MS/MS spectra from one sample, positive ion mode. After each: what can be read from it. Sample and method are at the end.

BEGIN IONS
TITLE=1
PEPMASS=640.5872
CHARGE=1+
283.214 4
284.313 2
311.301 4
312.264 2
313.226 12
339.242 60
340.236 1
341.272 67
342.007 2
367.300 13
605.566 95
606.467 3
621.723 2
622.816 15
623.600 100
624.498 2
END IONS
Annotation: Composition C39H78NO5+; not identified further. This scan alone may not settle the call. Much of the strong signal is not assigned to this ion. Retention time: 3757 s.

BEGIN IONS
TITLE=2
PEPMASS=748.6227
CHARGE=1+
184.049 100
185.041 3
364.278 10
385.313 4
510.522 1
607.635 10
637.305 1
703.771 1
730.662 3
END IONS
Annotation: C42H87NO7P+; most likely C42H86NO7P as [M+H]+. No structure assigned. Class: Glycerophospholipids. This scan alone may not settle the call. (p = 0.80). Retention time: 3761 s.

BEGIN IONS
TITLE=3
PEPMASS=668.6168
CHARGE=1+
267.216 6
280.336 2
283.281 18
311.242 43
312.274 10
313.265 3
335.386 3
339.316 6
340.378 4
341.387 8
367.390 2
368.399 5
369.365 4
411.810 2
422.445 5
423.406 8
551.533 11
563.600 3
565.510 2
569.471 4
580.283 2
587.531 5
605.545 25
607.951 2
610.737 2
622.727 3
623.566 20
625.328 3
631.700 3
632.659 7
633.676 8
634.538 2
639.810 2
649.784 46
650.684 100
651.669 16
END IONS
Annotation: Best ion formula, uncertain: C41H82NO5+. This scan alone may not settle the call. Much of the strong signal is not assigned to this ion. Retention time: 3763 s.

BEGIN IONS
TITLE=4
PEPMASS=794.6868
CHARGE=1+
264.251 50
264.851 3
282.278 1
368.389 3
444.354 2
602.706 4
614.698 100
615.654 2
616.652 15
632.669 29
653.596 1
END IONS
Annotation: Composition C48H92NO7+; not identified further. This scan alone may not settle the call. Retention time: 3765 s.

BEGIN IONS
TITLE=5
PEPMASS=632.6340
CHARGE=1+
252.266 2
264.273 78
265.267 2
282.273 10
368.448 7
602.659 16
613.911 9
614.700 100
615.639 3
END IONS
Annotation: Composition C42H82NO2+; not identified further. This scan alone may not settle the call. Much of the strong signal is not assigned to this ion. Retention time: 3766 s.

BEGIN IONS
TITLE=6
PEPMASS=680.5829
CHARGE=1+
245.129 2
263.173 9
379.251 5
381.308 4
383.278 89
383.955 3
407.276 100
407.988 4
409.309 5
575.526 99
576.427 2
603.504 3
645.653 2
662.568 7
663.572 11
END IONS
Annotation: Best ion formula, uncertain: C41H78NO6+. (p = 0.89). Retention time: 3767 s.
Assigned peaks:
- m/z 383.278 C22H39O5+
- m/z 575.526 C34H71O6+ (C7H7N lost)

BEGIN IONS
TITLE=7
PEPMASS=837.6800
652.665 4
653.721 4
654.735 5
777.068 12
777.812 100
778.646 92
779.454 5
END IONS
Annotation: Best ion formula, uncertain: C47H95N2NaO6P+. This scan alone may not settle the call. Retention time: 3771 s.

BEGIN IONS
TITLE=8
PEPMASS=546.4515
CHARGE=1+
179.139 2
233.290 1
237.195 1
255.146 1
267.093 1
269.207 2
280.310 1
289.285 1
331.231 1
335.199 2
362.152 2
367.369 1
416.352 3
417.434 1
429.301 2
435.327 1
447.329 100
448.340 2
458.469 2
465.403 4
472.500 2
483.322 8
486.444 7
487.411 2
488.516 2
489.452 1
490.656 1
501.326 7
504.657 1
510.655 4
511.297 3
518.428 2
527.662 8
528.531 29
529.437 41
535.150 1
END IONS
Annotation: Best ion formula, uncertain: C34H60NO4+. This scan alone may not settle the call. Much of the strong signal is not assigned to this ion. Retention time: 3773 s.

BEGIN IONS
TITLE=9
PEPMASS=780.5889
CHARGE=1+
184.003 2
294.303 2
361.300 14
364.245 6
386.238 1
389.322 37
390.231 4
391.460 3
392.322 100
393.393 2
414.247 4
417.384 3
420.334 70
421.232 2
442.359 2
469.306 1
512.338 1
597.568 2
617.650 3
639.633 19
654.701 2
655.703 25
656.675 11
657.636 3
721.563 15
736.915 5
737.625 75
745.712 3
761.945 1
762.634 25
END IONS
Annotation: Best ion formula, uncertain: C45H83NO7P+. This scan alone may not settle the call. Retention time: 3794 s.

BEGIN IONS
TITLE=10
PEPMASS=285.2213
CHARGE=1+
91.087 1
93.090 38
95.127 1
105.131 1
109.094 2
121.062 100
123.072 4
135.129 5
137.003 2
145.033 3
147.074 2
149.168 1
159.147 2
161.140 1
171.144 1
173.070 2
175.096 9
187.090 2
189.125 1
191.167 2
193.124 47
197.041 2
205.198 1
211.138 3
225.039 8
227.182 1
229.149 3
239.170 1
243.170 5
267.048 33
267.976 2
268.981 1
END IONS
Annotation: Composition C20H29O+; not identified further. This scan alone may not settle the call. Much of the strong signal is not assigned to this ion. Retention time: 3795 s.

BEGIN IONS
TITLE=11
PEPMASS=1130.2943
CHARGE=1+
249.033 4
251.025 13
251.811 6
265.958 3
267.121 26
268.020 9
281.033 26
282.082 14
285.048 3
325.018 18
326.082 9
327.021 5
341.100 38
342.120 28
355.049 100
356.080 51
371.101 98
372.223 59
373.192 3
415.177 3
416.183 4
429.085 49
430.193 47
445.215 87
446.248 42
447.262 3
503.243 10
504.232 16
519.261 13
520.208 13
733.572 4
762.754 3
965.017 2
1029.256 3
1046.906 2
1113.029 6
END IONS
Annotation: Reads as siloxane background ion. This scan alone may not settle the call. (p = 0.93). Retention time: 3815 s.

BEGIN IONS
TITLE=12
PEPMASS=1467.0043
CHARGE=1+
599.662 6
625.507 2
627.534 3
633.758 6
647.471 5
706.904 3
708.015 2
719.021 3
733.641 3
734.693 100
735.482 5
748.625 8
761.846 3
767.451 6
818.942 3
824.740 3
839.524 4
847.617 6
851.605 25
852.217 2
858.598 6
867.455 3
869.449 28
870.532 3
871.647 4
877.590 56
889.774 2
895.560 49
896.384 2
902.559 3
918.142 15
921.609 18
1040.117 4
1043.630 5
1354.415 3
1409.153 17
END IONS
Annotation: Best ion formula, uncertain: C81H146NO17P2+. Much of the strong signal is not assigned to this ion. Retention time: 3817 s.

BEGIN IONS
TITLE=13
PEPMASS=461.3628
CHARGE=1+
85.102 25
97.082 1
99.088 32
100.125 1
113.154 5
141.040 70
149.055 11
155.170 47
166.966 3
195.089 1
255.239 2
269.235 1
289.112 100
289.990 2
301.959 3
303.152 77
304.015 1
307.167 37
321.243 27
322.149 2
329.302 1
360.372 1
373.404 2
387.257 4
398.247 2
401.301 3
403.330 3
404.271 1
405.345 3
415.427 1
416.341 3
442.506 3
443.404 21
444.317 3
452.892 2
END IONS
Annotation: Composition C29H49O4+; not identified further. This scan alone may not settle the call. Much of the strong signal is not assigned to this ion. Retention time: 3824 s.

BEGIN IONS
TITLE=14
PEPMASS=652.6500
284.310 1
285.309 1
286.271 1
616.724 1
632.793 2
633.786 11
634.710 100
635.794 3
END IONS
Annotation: Reads as inorganic or metal-containing ion. (p = 0.80). Retention time: 3829 s.

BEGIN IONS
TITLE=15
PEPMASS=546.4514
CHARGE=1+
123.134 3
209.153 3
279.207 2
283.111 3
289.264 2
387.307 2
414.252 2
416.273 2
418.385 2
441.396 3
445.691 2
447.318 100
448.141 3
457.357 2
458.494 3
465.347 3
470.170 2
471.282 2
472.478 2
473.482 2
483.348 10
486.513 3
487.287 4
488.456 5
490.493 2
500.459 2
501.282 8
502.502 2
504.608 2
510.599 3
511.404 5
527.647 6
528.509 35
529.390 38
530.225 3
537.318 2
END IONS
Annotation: Composition C34H60NO4+; not identified further. This scan alone may not settle the call. Much of the strong signal is not assigned to this ion. Retention time: 3834 s.

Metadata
Organism: Mus musculus
Instrument: LTQ Orbitrap Velos
Preparation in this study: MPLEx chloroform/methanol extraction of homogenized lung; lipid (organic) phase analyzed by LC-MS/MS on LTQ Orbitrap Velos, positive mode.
Time: 4 days
Method: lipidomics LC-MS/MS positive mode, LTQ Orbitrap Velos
Material: lung
Data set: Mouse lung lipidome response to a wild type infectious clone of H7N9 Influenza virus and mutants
Keywords: omics, lipidomics, H7N9
Repository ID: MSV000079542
